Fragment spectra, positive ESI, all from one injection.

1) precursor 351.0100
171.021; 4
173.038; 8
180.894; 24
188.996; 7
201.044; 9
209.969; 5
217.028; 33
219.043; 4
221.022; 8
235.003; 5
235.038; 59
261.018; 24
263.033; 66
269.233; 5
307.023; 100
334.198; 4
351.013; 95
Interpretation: Reads as iron adduct ion (FeC12H16O7Na+). It comes off at 4.5 min.

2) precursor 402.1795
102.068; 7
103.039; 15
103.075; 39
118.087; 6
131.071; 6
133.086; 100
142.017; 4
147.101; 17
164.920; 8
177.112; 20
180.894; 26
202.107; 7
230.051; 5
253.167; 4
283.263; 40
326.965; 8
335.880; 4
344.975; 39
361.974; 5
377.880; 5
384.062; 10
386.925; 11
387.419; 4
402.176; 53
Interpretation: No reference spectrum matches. Formula: undetermined. Small ions: 133.086 C6H13O3+, 131.071 C6H11O3+, 118.087 C5H12NO2+, 103.075 C5H11O2+, 103.039 C4H7O3+. Possible markers: 133.086 (polyethylene glycol unit). It comes off at 4.6 min.

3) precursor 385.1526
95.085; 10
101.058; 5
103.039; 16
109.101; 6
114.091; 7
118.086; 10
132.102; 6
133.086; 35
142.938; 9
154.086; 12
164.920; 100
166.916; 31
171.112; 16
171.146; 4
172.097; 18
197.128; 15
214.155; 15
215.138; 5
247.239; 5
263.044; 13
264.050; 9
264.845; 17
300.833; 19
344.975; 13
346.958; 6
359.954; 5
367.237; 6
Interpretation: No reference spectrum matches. Formula: undetermined. Small ions: 172.097 C8H14NO3+, 154.086 C8H12NO2+, 132.102 C6H14NO2+, 118.086 C5H12NO2+, 114.091 C6H12NO+, 109.101 C8H13+, 103.039 C4H7O3+, 95.085 C7H11+. It comes off at 5.0 min.

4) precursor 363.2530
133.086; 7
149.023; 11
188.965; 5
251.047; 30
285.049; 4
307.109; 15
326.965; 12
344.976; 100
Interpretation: Best ion formula, uncertain: C22H35O4+. Some main peaks are unassigned, so the spectrum may be mixed. It comes off at 4.7 min.

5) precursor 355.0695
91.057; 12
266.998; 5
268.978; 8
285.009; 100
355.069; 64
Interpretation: Reads as siloxane background ion. It comes off at 4.4 min.

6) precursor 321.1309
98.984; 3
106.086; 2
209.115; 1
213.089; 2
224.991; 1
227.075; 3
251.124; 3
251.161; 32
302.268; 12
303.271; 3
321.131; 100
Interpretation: Best ion formula, uncertain: C15H22NaO6+. A better scan would help confirm this. It comes off at 5.2 min.

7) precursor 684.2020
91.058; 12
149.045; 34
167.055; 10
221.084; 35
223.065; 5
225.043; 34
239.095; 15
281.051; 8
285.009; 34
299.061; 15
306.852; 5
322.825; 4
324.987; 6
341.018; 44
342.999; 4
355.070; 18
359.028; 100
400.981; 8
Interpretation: Reads as siloxane background ion. It comes off at 4.8 min.

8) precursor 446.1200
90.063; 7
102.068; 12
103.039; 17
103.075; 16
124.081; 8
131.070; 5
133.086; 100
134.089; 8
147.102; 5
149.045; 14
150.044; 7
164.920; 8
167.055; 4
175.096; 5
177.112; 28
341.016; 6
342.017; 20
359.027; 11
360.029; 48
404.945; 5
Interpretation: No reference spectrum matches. Formula: undetermined. Small ions: 133.086 C6H13O3+, 131.070 C6H11O3+, 103.075 C5H11O2+, 103.039 C4H7O3+. Possible markers: 133.086 (polyethylene glycol unit). It comes off at 4.8 min.

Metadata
Organism: Homo sapiens
MS platform: LTQ Orbitrap Velos
Preparation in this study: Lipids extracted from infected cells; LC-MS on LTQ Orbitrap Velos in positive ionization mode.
Treatment: icSARS-CoV infection
Material: cells
Strain: 2B4
Time: 48 h post-infection
Method: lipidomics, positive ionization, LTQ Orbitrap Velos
Dose: MOI 5
Data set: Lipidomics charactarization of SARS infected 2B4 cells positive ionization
